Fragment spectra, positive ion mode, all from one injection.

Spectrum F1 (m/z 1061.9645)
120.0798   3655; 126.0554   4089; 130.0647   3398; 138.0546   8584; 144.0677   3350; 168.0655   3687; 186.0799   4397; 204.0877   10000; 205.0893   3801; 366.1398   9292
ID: No formula scored well. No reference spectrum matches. RT 288 s.

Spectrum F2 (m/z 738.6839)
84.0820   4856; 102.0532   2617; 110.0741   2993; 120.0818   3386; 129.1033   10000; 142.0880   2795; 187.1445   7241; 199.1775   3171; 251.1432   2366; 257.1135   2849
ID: By mass alone: 142.0880 C7H12NO2+, 120.0818 C8H10N+, 84.0820 C5H10N+. No formula scored well. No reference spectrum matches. RT 277 s.

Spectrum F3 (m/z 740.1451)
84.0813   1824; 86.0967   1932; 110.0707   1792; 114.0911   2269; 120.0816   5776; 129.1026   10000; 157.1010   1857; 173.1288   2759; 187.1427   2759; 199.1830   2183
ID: By mass alone: 120.0816 C8H10N+, 86.0967 C5H12N+, 84.0813 C5H10N+. No formula scored well. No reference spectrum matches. RT 273 s.

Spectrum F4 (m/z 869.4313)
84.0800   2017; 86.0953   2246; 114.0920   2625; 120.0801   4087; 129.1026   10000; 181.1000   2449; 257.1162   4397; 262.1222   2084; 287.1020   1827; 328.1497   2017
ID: By mass alone: 86.0953 C5H12N+, 84.0800 C5H10N+. No formula scored well. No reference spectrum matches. RT 280 s.

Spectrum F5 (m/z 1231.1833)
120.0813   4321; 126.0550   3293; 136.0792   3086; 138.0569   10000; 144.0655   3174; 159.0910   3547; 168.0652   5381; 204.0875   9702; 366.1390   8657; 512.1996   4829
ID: By mass alone: 120.0813 C8H10N+. No formula scored well. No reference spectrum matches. RT 290 s.

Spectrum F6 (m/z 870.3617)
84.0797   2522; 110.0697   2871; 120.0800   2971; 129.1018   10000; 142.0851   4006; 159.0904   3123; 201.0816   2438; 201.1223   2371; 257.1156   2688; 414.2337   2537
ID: By mass alone: 84.0797 C5H10N+. No formula scored well. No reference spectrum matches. RT 281 s.

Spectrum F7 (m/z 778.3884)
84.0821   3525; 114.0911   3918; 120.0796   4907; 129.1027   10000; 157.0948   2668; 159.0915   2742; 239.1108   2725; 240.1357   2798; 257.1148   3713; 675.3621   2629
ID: By mass alone: 84.0821 C5H10N+. No formula scored well. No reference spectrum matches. RT 279 s.

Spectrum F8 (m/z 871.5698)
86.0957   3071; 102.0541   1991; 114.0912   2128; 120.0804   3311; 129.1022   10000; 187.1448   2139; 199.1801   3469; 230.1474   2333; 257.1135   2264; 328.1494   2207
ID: By mass alone: 102.0541 C4H8NO2+, 86.0957 C5H12N+. No formula scored well. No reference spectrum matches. RT 278 s.

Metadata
Instrument: maXis
Study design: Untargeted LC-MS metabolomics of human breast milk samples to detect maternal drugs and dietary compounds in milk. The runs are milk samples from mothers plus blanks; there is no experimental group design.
Method: RPLC positive mode, maXis impact HD
Run type: blank
Dataset: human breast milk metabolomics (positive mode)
Keywords: breast milk, prenatal, drugs
